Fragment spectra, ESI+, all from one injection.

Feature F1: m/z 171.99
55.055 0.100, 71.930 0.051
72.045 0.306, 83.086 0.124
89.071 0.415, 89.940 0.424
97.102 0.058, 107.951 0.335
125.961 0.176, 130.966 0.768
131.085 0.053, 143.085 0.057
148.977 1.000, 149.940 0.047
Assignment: Reads as inorganic or metal-containing ion. Confidence 0.80. Eluted at 235 s.

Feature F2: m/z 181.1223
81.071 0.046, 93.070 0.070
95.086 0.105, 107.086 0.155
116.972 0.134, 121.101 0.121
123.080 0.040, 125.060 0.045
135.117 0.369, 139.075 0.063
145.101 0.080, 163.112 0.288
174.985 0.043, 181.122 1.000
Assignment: Low-mass fragments fit 125.060 C7H9O2+, 123.080 C8H11O+, 107.086 C8H11+, 95.086 C7H11+, 93.070 C7H9+, 81.071 C6H9+. No formula scored well. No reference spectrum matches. Eluted at 241 s.

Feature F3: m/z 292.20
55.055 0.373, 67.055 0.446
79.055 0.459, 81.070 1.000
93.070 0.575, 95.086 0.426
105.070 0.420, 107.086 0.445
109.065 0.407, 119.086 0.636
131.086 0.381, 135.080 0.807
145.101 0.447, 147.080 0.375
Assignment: Best ion formula, uncertain: C18H27O3+. The selected precursor is its M+1 isotope peak. Confidence 0.86. Eluted at 243 s.

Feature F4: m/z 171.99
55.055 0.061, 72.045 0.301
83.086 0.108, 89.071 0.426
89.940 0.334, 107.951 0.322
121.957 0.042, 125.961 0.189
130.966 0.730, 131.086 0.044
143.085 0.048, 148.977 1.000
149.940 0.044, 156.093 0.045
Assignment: Reads as inorganic or metal-containing ion. Confidence 0.80. Eluted at 238 s.

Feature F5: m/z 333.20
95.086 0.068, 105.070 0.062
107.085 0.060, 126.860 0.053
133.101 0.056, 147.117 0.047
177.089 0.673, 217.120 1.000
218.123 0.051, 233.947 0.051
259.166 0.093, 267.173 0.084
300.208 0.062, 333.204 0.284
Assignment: Low-mass fragments fit 107.085 C8H11+, 105.070 C8H9+, 95.086 C7H11+. No formula scored well. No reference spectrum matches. Eluted at 241 s.

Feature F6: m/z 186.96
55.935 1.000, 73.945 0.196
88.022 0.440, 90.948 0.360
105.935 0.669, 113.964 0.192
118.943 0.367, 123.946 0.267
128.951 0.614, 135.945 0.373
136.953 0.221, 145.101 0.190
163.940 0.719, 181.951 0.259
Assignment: Reads as inorganic or metal-containing ion. Confidence 0.80. Eluted at 231 s.

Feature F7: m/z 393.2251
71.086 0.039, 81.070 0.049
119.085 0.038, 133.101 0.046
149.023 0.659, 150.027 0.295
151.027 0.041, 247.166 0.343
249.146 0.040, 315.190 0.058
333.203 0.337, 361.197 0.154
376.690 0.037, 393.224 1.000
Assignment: Low-mass fragments fit 119.085 C9H11+, 81.070 C6H9+, 71.086 C5H11+. No formula scored well. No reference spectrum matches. Eluted at 240 s.

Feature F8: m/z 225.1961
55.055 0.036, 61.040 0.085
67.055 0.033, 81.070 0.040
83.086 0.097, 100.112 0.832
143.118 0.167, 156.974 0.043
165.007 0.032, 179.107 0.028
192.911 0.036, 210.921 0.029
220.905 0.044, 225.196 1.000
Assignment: Low-mass fragments fit 143.118 C7H15N2O+, 100.112 C6H14N+, 83.086 C6H11+. No formula scored well. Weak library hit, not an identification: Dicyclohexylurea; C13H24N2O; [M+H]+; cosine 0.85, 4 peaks. Eluted at 242 s.

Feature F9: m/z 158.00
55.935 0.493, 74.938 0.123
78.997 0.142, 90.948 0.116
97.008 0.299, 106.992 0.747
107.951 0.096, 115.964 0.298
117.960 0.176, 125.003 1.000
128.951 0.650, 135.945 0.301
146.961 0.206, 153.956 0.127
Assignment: Reads as inorganic or metal-containing ion. Confidence 0.80. Eluted at 230 s.

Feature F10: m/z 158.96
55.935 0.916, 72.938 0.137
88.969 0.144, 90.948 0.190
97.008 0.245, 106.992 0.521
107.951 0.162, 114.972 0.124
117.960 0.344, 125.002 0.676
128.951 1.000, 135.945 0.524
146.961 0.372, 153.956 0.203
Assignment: Reads as inorganic or metal-containing ion. Confidence 0.80. Eluted at 240 s.

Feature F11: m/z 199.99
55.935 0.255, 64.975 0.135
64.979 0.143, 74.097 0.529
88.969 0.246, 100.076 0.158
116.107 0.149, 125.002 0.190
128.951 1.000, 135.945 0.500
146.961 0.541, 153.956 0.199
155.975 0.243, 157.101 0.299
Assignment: Reads as iron adduct ion (FeC4H13O3Cl+). Confidence 0.94. Eluted at 239 s.

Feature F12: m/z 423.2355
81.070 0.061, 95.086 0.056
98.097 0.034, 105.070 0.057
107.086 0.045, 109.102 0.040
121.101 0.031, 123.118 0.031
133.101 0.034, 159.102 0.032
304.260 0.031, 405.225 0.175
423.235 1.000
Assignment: Low-mass fragments fit 159.102 C8H15O3+, 109.102 C8H13+, 107.086 C8H11+, 105.070 C8H9+, 98.097 C6H12N+, 95.086 C7H11+, 81.070 C6H9+. No formula scored well. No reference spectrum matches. Eluted at 231 s.

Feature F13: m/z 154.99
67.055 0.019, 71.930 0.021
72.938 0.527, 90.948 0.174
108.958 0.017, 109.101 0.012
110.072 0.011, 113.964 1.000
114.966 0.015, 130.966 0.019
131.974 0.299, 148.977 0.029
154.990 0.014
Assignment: Reads as inorganic or metal-containing ion. Confidence 0.80. Eluted at 235 s.

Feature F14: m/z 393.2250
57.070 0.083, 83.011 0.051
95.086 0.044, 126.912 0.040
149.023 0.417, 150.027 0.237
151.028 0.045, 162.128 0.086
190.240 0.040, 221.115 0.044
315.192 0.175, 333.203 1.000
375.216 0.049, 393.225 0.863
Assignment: Low-mass fragments fit 162.128 C11H16N+, 57.070 C4H9+. No formula scored well. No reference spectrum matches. Eluted at 236 s.

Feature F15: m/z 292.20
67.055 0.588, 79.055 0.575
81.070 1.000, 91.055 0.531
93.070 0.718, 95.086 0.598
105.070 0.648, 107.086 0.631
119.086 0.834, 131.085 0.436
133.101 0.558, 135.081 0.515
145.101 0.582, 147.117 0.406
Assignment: Best ion formula, uncertain: C18H27O3+. The selected precursor is its M+1 isotope peak. Confidence 0.56. Eluted at 240 s.

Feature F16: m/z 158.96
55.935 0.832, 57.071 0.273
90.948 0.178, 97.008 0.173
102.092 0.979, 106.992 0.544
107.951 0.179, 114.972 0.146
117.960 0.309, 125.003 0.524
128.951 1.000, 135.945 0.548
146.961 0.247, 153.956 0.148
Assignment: Reads as inorganic or metal-containing ion. Confidence 0.80. Eluted at 233 s.

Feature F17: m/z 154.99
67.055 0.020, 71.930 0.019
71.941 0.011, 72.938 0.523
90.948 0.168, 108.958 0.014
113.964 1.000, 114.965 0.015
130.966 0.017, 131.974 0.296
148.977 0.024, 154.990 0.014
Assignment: Reads as inorganic or metal-containing ion. Confidence 0.80. Eluted at 242 s.

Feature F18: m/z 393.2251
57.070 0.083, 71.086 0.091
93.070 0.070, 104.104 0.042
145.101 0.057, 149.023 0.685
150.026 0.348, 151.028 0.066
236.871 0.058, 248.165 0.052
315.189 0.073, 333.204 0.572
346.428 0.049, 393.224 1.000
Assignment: Low-mass fragments fit 93.070 C7H9+, 71.086 C5H11+, 57.070 C4H9+. No formula scored well. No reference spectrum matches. Eluted at 233 s.

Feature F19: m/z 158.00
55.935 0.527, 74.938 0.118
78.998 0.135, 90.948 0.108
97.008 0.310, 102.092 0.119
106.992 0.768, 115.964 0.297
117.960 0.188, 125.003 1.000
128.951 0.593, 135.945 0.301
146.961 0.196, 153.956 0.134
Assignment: Reads as inorganic or metal-containing ion. Confidence 0.80. Eluted at 240 s.

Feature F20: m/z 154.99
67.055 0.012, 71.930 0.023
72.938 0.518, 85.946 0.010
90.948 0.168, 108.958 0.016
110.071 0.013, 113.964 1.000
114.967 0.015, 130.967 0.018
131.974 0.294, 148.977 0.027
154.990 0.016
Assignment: Reads as inorganic or metal-containing ion. Confidence 0.80. Eluted at 239 s.

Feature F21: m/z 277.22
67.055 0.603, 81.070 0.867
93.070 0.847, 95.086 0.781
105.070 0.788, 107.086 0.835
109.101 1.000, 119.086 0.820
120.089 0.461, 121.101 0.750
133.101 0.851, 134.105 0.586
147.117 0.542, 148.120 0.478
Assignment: Low-mass fragments fit 67.055 C5H7+. No formula scored well. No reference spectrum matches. Eluted at 237 s.

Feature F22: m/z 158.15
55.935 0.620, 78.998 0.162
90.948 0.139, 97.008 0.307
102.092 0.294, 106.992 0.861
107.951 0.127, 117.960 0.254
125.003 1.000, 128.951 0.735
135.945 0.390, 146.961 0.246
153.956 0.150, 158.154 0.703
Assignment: No formula scored well. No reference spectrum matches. Eluted at 237 s.

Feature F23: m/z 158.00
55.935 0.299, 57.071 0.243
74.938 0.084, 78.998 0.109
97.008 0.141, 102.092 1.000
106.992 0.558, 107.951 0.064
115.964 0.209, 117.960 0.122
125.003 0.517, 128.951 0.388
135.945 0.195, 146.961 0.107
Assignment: Reads as inorganic or metal-containing ion. A better scan would help confirm this. Confidence 0.78. Eluted at 234 s.

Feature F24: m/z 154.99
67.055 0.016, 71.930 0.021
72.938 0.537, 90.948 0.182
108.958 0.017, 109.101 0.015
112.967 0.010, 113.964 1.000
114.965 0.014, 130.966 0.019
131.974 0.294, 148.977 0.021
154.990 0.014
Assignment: Reads as inorganic or metal-containing ion. Confidence 0.80. Eluted at 232 s.

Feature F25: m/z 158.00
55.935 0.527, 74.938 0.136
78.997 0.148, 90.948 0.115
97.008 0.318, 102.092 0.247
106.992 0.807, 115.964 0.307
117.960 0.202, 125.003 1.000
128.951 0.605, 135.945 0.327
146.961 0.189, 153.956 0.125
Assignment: Reads as inorganic or metal-containing ion. Confidence 0.80. Eluted at 237 s.

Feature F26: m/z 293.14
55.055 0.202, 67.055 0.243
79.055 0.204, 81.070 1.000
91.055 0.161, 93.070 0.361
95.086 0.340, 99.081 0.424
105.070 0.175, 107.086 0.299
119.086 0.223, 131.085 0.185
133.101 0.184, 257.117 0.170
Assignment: Low-mass fragments fit 131.085 C10H11+, 119.086 C9H11+, 107.086 C8H11+, 105.070 C8H9+, 99.081 C6H11O+, 95.086 C7H11+, 93.070 C7H9+, 91.055 C7H7+, 81.070 C6H9+, 79.055 C6H7+, 67.055 C5H7+, 55.055 C4H7+. No formula scored well. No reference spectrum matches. Eluted at 243 s.

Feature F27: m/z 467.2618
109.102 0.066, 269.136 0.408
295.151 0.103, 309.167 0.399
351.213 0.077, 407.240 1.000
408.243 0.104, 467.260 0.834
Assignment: Low-mass fragments fit 109.102 C8H13+. No formula scored well. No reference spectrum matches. Eluted at 237 s.

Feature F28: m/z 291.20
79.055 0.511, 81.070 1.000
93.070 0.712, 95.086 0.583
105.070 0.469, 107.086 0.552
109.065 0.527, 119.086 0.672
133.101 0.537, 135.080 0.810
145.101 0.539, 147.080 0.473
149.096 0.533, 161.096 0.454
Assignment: Low-mass fragments fit 81.070 C6H9+, 79.055 C6H7+. No formula scored well. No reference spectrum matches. Eluted at 236 s.

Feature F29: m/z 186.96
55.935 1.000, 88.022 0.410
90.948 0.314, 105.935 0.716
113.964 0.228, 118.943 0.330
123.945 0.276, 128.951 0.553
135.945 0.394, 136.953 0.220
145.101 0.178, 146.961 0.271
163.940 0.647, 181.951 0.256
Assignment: Reads as inorganic or metal-containing ion. Confidence 0.80. Eluted at 241 s.

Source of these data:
Sample origin: Euphorbiaceae
MS platform: Q-Exactive Plus
Preparation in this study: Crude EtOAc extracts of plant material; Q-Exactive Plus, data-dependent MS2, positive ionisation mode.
Run details: extract: ethyl acetate; material: plant crude extract; setting: New Caledonia; method: Q-Exactive Plus, ddMS2, positive mode
Study: New Caledonian Euphorbiaceae part1
